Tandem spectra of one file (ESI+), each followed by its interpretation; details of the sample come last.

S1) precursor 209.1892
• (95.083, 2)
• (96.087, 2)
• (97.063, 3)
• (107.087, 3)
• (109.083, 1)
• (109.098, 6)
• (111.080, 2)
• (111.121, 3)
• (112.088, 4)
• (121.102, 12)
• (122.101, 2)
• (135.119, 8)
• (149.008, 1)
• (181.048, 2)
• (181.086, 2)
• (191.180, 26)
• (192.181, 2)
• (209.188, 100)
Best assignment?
Ion formula C14H25O+; adduct and structure open. A better scan would help confirm this. It comes off at 362 s.

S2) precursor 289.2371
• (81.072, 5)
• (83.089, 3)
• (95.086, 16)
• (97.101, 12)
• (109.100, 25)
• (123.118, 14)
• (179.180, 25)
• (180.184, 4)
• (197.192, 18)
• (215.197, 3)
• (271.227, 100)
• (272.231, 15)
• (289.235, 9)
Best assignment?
Peaks explained: 271.227 C16H31O3+, 179.180 C13H23+, 109.100 C8H13+, 95.086 C7H11+. A weak lead: MG 13:0, C16H32O4, [M+H]+. It comes off at 363 s.

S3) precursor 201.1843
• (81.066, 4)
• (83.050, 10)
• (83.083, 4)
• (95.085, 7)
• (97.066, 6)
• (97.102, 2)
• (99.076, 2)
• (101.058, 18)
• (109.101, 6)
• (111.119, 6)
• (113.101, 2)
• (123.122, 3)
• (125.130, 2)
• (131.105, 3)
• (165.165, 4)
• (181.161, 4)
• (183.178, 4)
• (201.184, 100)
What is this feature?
Peaks explained: 165.165 C12H21+, 109.101 C8H13+, 101.058 C5H9O2+, 97.066 C6H9O+, 95.085 C7H11+, 83.050 C5H7O+. Likely formula C12H24O2 ([M+H]+, ion C12H25O2+). It comes off at 371 s.

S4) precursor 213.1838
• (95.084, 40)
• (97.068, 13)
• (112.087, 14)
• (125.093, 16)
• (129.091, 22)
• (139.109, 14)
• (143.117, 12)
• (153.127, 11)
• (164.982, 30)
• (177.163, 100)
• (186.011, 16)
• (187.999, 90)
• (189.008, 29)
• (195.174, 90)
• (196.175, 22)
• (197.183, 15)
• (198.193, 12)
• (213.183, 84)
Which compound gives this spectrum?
Main product ions: 195.174 C13H23O+, 177.163 C13H21+. Likely formula C13H24O2 ([M+H]+, ion C13H25O2+). It comes off at 370 s.

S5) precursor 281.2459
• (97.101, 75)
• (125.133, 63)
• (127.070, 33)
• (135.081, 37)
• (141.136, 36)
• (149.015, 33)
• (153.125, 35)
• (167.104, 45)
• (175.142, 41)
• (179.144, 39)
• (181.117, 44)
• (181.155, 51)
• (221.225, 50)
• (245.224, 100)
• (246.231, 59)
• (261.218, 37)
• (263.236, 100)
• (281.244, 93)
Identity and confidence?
Precursor loses H2O to 263.236, 2 H2O to 245.224, C2H4O2 to 221.225. Fragments with one fitting formula: 125.133 C9H17+, 97.101 C7H13+. It comes off at 371 s.

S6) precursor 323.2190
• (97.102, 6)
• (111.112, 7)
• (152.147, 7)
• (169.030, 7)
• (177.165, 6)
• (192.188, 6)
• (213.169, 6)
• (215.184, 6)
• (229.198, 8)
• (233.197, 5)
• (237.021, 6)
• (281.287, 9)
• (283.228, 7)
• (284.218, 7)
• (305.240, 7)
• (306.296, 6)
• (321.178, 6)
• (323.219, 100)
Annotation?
Tentative composition C19H31O4+. A better scan would help confirm this. It comes off at 363 s.

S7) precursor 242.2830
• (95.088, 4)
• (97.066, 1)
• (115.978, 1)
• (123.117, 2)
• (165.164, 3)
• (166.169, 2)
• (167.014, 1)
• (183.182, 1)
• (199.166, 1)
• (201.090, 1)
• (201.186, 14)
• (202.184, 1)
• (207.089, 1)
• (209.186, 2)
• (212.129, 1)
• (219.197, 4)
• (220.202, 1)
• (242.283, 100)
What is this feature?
Tentative composition C16H36N+. It comes off at 370 s.

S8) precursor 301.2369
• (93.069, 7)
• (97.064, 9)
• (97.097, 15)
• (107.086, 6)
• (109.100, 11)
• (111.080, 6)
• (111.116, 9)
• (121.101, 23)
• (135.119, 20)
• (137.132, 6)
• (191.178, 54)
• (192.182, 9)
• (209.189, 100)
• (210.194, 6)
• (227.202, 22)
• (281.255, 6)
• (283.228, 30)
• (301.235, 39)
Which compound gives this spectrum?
Main product ions: 283.228 C17H31O3+, 209.189 C14H25O+, 191.178 C14H23+. Likely formula C17H32O4 ([M+H]+, ion C17H33O4+). Class: Glycerolipids. It comes off at 365 s.

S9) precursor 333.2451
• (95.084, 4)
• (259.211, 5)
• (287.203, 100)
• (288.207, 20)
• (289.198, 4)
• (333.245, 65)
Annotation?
Fragments: 287.203 C16H31O2S+, 259.211 C15H31OS+, 95.084 C7H11+. Likely formula C18H36O3S ([M+H]+, ion C18H37O3S+). It comes off at 369 s.

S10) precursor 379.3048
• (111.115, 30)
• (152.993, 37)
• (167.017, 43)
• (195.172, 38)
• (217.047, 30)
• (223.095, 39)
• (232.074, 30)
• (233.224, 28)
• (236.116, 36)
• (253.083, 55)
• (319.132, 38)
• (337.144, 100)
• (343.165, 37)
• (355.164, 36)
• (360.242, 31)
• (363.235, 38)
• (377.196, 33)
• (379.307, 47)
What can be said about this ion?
Tentative composition C20H43O6+. A better scan would help confirm this. Some main peaks are unassigned, so the spectrum may be mixed. It comes off at 359 s.

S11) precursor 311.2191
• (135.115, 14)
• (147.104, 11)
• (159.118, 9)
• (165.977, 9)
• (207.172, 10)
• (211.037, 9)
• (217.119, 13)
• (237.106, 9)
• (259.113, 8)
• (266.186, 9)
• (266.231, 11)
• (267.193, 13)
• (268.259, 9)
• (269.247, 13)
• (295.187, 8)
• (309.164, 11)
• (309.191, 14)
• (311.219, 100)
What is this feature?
Tentative composition C18H31O4+. A better scan would help confirm this. It comes off at 366 s.

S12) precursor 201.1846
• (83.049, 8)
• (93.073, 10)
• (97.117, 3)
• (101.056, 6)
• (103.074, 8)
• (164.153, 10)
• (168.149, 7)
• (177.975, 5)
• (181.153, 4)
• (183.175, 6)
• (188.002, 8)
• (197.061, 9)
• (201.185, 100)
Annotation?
Fragments: 183.175 C12H23O+, 103.074 C5H11O2+, 83.049 C5H7O+. Likely formula C12H24O2 ([M+H]+, ion C12H25O2+). It comes off at 365 s.

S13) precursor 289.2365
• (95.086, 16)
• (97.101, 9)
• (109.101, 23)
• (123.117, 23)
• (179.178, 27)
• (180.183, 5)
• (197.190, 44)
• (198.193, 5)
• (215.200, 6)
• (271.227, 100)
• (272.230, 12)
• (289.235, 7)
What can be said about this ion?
Fragment formulas: 271.227 C16H31O3+, 197.190 C13H25O+, 179.178 C13H23+, 123.117 C9H15+. A weak lead: MG 13:0, C16H32O4, [M+H]+. It comes off at 364 s.

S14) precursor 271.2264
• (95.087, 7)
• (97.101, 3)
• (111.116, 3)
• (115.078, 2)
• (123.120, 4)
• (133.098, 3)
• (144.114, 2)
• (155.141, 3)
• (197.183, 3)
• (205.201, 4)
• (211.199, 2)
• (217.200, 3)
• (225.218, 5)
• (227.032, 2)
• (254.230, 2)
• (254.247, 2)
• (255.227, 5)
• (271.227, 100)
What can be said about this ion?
Tentative composition C16H31O3+. It comes off at 360 s.

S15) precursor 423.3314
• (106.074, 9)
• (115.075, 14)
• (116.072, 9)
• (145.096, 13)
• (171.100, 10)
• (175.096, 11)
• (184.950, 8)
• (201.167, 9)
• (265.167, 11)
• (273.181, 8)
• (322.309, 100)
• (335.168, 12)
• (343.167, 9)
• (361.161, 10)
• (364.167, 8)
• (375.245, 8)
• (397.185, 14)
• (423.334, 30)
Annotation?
Tentative composition C22H47O7+. A better scan would help confirm this. It comes off at 359 s.

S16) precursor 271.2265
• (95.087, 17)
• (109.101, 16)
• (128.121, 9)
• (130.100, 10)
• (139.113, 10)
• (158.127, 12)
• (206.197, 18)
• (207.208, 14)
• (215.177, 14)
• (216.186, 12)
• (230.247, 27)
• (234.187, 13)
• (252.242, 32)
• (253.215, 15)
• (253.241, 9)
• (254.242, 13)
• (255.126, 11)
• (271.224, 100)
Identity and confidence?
Precursor loses H2O to 253.215. Fragments with one fitting formula: 139.113 C9H15O+, 109.101 C8H13+, 95.087 C7H11+. It comes off at 362 s.

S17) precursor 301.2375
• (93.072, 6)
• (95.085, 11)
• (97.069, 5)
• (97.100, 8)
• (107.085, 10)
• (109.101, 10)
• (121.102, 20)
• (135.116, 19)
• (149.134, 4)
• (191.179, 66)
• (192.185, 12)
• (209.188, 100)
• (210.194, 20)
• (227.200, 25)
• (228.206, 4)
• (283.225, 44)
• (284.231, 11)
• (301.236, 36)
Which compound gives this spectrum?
Fragments: 283.225 C17H31O3+, 209.188 C14H25O+, 191.179 C14H23+. A weak lead: MG 14:1, C17H32O4, [M+H]+. It comes off at 360 s.

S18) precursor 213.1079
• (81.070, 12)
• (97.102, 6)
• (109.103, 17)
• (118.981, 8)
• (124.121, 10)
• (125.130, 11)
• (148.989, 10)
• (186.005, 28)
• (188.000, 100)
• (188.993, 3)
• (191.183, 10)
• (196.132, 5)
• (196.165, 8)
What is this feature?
Fragments with one fitting formula: 97.102 C7H13+. It comes off at 361 s.

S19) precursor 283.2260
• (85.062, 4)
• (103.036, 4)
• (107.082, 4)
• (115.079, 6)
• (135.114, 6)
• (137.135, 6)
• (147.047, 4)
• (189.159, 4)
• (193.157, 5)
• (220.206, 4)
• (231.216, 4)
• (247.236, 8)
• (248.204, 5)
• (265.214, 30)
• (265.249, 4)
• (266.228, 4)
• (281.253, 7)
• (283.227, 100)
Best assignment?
Main product ions: 265.214 C17H29O2+, 193.157 C13H21O+. Tentative composition C17H31O3+. It comes off at 363 s.

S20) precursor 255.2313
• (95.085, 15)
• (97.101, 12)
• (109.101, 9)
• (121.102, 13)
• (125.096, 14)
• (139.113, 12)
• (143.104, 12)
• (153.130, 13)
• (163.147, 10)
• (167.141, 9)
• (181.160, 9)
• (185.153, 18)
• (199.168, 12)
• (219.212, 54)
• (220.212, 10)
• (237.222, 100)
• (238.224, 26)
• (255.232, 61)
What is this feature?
Fragment formulas: 237.222 C16H29O+, 219.212 C16H27+. Likely formula C16H30O2 ([M+H]+, ion C16H31O2+). It comes off at 360 s.

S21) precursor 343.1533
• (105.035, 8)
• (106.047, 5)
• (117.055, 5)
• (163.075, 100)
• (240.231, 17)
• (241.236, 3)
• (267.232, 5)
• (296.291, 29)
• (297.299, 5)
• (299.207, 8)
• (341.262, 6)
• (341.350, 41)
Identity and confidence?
Fragments: 163.075 C10H11O2+, 117.055 C5H9O3+. Likely Di(propylene glycol) dibenzoate, CC(COCC(C)OC(=O)c1ccccc1)OC(=O)c1ccccc1 or a close isomer (C20H22O5, [M+H]+). It comes off at 369 s.
Candidates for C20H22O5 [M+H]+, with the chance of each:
- Di(propylene glycol) dibenzoate, CC(COCC(C)OC(=O)c1ccccc1)OC(=O)c1ccccc1 0.42
- 2-(2-benzoyloxypropoxy)propyl benzoate, CC(COC(=O)c1ccccc1)OCC(C)OC(=O)c1ccccc1 0.17
- 2-(1-benzoyloxypropan-2-yloxy)propyl benzoate, CC(COC(=O)c1ccccc1)OC(C)COC(=O)c1ccccc1 0.10
- 3-(3-benzoyloxypropoxy)propyl benzoate, O=C(OCCCOCCCOC(=O)c1ccccc1)c1ccccc1 0.07
- not listed 0.24

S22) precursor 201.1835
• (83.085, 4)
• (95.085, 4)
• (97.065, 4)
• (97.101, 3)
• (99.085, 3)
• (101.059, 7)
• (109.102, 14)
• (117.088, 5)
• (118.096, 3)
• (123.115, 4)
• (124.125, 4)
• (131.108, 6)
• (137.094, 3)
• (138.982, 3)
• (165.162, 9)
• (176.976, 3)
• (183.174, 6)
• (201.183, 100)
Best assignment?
Peaks explained: 183.174 C12H23O+, 109.102 C8H13+, 101.059 C5H9O2+, 97.065 C6H9O+. Tentative composition C12H25O2+. It comes off at 370 s.

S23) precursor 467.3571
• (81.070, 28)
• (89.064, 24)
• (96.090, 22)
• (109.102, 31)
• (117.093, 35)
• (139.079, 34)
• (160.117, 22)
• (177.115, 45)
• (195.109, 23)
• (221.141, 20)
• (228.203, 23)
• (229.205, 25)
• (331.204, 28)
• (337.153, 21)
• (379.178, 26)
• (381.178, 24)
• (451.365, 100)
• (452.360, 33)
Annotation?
Ion formula C24H51O8+; adduct and structure open. A better scan would help confirm this. Some main peaks are unassigned, so the spectrum may be mixed. It comes off at 360 s.

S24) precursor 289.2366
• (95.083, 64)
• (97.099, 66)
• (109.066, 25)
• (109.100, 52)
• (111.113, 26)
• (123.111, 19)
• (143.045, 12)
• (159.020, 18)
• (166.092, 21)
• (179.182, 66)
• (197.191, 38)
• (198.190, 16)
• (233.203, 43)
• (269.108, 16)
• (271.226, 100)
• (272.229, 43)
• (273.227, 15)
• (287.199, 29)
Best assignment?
A weak lead: MG 13:0, C16H32O4, [M+H]+. Some main peaks are unassigned, so the spectrum may be mixed. It comes off at 362 s.

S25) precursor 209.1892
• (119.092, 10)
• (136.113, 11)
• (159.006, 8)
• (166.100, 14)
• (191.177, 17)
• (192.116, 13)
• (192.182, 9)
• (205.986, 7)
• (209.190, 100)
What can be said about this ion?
Ion formula C14H25O+; adduct and structure open. A better scan would help confirm this. It comes off at 363 s.

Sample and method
Sample origin: Homo sapiens
Acquired on: maXis
Preparation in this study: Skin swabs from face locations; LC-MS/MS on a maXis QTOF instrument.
Treatment: Colgate facial cleanser
Time: day 14, 88 hours after use
Material: facial skin swab
Data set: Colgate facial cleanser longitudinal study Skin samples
